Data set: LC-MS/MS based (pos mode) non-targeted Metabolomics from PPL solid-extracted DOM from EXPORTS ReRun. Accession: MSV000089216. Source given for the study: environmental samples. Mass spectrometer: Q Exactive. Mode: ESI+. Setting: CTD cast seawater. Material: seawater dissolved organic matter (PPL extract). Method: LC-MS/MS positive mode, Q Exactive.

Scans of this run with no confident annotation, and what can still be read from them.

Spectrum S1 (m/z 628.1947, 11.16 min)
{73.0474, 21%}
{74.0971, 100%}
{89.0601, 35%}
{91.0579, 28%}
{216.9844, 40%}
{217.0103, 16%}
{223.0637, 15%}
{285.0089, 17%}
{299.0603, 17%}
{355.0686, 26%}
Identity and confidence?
Likely siloxane background ion. Confidence 0.95.

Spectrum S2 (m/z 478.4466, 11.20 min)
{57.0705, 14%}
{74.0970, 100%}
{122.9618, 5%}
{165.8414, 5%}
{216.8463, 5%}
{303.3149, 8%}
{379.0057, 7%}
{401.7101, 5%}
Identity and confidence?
Fragments with one fitting formula: 74.0970 C4H12N+, 57.0705 C4H9+.

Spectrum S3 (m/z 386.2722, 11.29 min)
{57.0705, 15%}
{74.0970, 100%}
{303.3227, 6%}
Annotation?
Ranked ion formulas (unconfirmed): C21H40NO3S+, score 0.53. Top candidate: [M+H]+ of C21H39NO3S. Under C21H40NO3S+: main product ions: 74.0970 C4H12N+, 57.0705 C4H9+.

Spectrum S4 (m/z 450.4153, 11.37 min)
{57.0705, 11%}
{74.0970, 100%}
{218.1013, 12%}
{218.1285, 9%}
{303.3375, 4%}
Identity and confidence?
Fragments with one fitting formula: 74.0970 C4H12N+, 57.0705 C4H9+.

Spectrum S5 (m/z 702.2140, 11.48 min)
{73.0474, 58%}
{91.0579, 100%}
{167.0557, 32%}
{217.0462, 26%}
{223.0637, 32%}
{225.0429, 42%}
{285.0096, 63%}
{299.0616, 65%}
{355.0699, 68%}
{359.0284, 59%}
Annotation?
Likely siloxane background ion. Confidence 0.95.

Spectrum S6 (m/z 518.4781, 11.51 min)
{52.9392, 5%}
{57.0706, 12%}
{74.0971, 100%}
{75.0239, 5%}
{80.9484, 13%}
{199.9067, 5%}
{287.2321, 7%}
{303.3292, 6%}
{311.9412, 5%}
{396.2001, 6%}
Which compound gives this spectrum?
Fragments with one fitting formula: 74.0971 C4H12N+. Ranked ion formulas (unconfirmed): C30H64NO5+, score 0.23.

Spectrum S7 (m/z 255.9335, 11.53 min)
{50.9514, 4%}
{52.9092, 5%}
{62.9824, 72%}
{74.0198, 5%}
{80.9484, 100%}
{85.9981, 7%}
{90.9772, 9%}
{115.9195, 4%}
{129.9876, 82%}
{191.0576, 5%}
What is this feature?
Likely inorganic or metal-containing ion. Confidence 0.80.

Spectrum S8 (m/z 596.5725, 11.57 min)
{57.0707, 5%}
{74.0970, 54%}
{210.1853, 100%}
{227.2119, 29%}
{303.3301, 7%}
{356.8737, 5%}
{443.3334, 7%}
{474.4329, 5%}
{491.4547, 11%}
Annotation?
Fragments with one fitting formula: 74.0970 C4H12N+. Ranked ion formulas (unconfirmed): C36H74N3O3+, score 0.17.

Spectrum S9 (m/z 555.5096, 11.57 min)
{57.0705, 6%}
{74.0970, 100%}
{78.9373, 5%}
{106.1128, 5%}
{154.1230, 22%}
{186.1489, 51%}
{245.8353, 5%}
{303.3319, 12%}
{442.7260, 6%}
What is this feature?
Ranked ion formulas (unconfirmed): C33H67N2O4+, score 0.83. Top candidate: [M+H]+ of C33H66N2O4. Under C33H67N2O4+: fragment formulas: 186.1489 C10H20NO2+, 154.1230 C9H16NO+, 74.0970 C4H12N+, 57.0705 C4H9+.

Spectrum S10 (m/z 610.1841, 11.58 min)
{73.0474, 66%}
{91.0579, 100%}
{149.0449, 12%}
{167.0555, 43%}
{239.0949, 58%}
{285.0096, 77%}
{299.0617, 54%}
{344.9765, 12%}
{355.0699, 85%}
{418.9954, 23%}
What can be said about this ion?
Likely siloxane background ion. Confidence 0.95.

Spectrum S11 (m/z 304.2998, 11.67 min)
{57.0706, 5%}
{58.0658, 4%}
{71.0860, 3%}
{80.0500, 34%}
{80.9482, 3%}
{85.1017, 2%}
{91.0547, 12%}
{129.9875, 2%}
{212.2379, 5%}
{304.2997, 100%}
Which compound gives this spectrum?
Likely Benzododecinium, CCCCCCCCCCCC[N+](C)(C)Cc1ccccc1 or a close isomer (C21H38N, [M]+). Confidence 0.71.
Possible structures for C21H38N [M]+ (probability): Benzododecinium, CCCCCCCCCCCC[N+](C)(C)Cc1ccccc1 0.71; Cetylpyridinium, CCCCCCCCCCCCCCCC[n+]1ccccc1 0.06; something else 0.23
Peak assignments: 304.2997: C21H38N+ (precursor); 212.2379: C14H30N+ loss of C7H8; 91.0547: C7H7+; 85.1017: C6H13+; 80.0500: C5H6N+; 71.0860: C5H11+; 58.0658: C3H8N+; 57.0706: C4H9+

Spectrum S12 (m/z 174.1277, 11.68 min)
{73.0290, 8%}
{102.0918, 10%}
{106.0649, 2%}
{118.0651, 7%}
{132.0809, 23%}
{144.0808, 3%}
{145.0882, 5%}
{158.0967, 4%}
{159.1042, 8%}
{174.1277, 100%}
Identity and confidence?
[M+H]+ of C12H15N, probably 2,2,4-Trimethyl-1,2-dihydroquinoline, CC1=CC(C)(C)Nc2ccccc21. Class: Quinolines and derivatives. Confidence 0.76.
Possible structures for C12H15N [M+H]+ (probability): 2,2,4-Trimethyl-1,2-dihydroquinoline, CC1=CC(C)(C)Nc2ccccc21 0.76; something else 0.24
Peak assignments: 174.1277: C12H16N+ (precursor); 159.1042: C11H13N+•; 158.0967: C11H12N+ loss of CH4; 145.0882: C10H11N+•; 144.0808: C10H10N+ loss of C2H6; 132.0809: C9H10N+ loss of C3H6; 118.0651: C8H8N+ loss of C4H8; 106.0649: C7H8N+ loss of C5H8

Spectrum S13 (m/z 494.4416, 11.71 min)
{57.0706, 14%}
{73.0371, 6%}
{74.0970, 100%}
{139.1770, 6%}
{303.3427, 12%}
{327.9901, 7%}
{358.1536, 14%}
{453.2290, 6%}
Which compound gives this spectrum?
Best ion formula, uncertain: C27H60NO6+. This ion alone may not settle the call. Confidence 0.67.
Peak assignments: 74.0970: C4H12N+; 57.0706: C4H9+

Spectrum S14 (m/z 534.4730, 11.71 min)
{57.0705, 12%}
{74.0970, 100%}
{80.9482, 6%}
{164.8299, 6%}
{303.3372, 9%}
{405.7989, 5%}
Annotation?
Fragments with one fitting formula: 74.0970 C4H12N+, 57.0705 C4H9+. Ranked ion formulas (unconfirmed): C30H64NO6+, score 0.49.

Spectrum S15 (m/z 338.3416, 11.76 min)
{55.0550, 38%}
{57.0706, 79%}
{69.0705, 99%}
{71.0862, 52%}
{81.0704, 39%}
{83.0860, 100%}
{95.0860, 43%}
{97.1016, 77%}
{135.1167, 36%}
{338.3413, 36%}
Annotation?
Likely formula C22H43NO ([M+H]+, ion C22H44NO+). Class: Fatty Acyls. Confidence 0.93.
Peak assignments: 338.3413: C22H44NO+ (precursor); 135.1167: C10H15+; 97.1016: C7H13+; 95.0860: C7H11+; 83.0860: C6H11+; 81.0704: C6H9+; 71.0862: C5H11+; 69.0705: C5H9+; 57.0706: C4H9+; 55.0550: C4H7+

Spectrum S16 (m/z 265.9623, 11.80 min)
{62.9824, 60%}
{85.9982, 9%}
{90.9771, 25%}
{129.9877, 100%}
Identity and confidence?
Likely inorganic or metal-containing ion. Confidence 0.80.

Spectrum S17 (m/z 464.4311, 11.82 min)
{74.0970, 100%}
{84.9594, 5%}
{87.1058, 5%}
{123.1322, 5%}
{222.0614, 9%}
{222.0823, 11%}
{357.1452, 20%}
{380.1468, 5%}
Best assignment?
Ion formula C26H58NO5+; adduct and structure open. A better scan would help confirm this. Confidence 0.95.

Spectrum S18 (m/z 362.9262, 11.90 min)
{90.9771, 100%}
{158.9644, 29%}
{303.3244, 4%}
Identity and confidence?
Likely inorganic or metal-containing ion. Confidence 0.65.

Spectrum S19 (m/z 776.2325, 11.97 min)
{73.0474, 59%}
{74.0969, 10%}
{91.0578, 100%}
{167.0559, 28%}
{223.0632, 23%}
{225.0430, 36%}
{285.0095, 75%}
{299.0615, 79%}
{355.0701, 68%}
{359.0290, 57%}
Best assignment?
Likely siloxane background ion. Confidence 0.95.

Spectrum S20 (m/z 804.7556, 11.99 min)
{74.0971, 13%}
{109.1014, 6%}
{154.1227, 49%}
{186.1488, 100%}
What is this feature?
Fragments with one fitting formula: 154.1227 C9H16NO+, 109.1014 C8H13+, 74.0971 C4H12N+.

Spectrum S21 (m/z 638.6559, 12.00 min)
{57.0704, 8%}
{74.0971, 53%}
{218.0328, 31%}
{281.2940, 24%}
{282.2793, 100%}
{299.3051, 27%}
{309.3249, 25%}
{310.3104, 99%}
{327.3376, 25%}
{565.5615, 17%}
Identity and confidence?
Fragments with one fitting formula: 74.0971 C4H12N+, 57.0704 C4H9+. Ranked ion formulas (unconfirmed): C40H84N3O2+, score 0.26.

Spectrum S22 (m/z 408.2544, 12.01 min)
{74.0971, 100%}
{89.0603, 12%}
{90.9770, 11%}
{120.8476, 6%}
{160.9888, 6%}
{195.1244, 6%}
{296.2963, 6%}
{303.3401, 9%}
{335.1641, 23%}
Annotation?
Fragments with one fitting formula: 89.0603 C4H9O2+, 74.0971 C4H12N+. Ranked ion formulas (unconfirmed): C26H34NO3+, score 0.17.

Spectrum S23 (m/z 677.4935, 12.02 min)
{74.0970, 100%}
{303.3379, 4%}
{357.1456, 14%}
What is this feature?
Fragments with one fitting formula: 74.0970 C4H12N+. Ranked ion formulas (unconfirmed): C35H69N2O10+, score 0.09.

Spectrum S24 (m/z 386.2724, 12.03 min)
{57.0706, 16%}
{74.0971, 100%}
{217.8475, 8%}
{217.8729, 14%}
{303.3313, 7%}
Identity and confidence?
Fragments with one fitting formula: 74.0971 C4H12N+. Ranked ion formulas (unconfirmed): C21H40NO3S+, score 0.26.

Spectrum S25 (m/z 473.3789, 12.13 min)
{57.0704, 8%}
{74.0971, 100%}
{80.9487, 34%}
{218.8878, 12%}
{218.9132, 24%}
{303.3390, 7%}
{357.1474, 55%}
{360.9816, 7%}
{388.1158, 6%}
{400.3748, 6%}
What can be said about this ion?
Fragments with one fitting formula: 74.0971 C4H12N+, 57.0704 C4H9+.

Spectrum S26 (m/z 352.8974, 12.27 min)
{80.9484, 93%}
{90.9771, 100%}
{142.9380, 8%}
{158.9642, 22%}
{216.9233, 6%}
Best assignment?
Likely inorganic or metal-containing ion. Confidence 0.80.

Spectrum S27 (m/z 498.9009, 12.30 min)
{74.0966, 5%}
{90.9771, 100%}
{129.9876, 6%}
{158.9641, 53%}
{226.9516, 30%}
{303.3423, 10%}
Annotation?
Likely salt cluster ion: C7H3O10F6Na6+. Confidence 0.96.

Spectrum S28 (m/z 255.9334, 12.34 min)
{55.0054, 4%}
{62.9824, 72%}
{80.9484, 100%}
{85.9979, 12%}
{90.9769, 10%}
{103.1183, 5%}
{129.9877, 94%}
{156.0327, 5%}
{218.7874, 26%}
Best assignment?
Likely inorganic or metal-containing ion. Confidence 0.80.

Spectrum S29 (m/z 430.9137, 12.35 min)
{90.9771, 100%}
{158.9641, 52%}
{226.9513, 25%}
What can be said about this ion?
Likely salt cluster ion: C6H6O12Na7+. Confidence 0.84.

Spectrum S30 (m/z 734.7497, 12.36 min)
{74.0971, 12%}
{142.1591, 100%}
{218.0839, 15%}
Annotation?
Fragments with one fitting formula: 142.1591 C9H20N+, 74.0971 C4H12N+. Ranked ion formulas (unconfirmed): C47H96N3O2+, score 0.49.

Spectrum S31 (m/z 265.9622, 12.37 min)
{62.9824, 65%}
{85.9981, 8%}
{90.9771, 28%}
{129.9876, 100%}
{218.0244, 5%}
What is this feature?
Likely inorganic or metal-containing ion. Confidence 0.80.

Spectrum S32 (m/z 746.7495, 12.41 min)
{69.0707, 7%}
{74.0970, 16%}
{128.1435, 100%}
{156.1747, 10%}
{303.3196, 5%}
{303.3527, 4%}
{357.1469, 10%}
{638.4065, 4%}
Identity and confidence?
Ranked ion formulas (unconfirmed): C48H96N3O2+, score 0.55. Top candidate: [M+H]+ of C48H95N3O2. Under C48H96N3O2+: peaks explained: 156.1747 C10H22N+, 128.1435 C8H18N+, 74.0970 C4H12N+, 69.0707 C5H9+.

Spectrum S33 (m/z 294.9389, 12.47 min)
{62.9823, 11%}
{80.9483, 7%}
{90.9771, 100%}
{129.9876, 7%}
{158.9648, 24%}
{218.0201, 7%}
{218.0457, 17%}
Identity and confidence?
Likely inorganic or metal-containing ion. Confidence 0.80.

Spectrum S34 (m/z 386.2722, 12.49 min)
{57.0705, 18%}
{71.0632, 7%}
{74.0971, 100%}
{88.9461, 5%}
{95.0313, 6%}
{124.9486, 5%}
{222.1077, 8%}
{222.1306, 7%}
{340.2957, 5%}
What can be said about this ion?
Ranked ion formulas (unconfirmed): C21H40NO3S+, score 0.63. Top candidate: [M+H]+ of C21H39NO3S. Under C21H40NO3S+: fragment formulas: 74.0971 C4H12N+, 57.0705 C4H9+.
